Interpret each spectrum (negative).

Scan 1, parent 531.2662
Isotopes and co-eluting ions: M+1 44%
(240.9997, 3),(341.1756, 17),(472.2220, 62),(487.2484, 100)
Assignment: Candidate ion formulas, none certain: C26H44O9P-, score 0.10. It comes off at 0.5 min.

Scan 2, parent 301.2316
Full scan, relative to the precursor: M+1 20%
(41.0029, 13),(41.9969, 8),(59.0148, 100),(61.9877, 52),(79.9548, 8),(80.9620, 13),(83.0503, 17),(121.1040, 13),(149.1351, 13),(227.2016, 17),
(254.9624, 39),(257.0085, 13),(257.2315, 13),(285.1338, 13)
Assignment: By mass alone: 149.1351 C11H17-, 121.1040 C9H13-, 59.0148 C2H3O2-, 41.0029 C2HO-. It comes off at 0.6 min.

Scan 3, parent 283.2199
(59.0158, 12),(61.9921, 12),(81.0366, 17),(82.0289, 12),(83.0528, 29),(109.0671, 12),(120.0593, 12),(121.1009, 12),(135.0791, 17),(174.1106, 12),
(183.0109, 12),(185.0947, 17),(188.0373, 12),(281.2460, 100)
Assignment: By mass alone: 81.0366 C5H5O-, 59.0158 C2H3O2-. It comes off at 0.6 min.

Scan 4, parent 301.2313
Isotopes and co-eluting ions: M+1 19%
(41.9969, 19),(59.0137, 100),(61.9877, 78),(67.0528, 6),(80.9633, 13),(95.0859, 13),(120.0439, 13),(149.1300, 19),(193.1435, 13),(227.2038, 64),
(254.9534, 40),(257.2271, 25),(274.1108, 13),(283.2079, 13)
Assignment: By mass alone: 59.0137 C2H3O2-. It comes off at 0.6 min.

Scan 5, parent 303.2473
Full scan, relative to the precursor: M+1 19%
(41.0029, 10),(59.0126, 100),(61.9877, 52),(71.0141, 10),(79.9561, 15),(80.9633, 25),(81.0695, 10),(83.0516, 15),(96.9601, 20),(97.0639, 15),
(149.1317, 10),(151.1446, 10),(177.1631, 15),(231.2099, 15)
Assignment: By mass alone: 71.0141 C3H3O2-, 41.0029 C2HO-. It comes off at 0.6 min.

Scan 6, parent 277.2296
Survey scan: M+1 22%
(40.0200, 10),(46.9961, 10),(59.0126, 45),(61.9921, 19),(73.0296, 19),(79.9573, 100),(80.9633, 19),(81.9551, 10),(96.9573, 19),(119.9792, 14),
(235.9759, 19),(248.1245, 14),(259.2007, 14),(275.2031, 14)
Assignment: By mass alone: 73.0296 C3H5O2-, 40.0200 C2H2N-. It comes off at 0.6 min.

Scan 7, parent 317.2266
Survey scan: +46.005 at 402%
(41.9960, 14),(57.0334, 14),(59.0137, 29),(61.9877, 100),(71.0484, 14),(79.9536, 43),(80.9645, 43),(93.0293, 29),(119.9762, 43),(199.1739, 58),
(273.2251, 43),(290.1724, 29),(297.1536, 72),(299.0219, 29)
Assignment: By mass alone: 59.0137 C2H3O2-, 57.0334 C3H5O-. It comes off at 0.6 min.

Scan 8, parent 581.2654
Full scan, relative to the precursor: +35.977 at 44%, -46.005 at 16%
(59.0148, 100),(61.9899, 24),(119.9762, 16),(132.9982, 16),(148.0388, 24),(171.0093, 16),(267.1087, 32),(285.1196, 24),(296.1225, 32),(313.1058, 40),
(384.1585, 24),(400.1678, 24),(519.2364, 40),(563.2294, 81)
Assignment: By mass alone: 59.0148 C2H3O2-. It comes off at 0.6 min.

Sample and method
Sample origin: Haliotis discus hannai
MS platform: ABI Sciex 5600 TripleTOF
Preparation in this study: Hepatopancreas of three pooled abalones ground in liquid nitrogen, extracted with methanol:acetonitrile:water 2:2:1, dried and reconstituted; HILIC UHPLC (BEH Amide) on TripleTOF 6600, positive and negative mode.
Acclimation: 30 °C for 62 days
Method: negative ion mode, HILIC
Treatment: 31 °C acute heat for 3 hours
Material: hepatopancreas
Run details: heat exposure: group H exposure to 31°C for 3hours
Project: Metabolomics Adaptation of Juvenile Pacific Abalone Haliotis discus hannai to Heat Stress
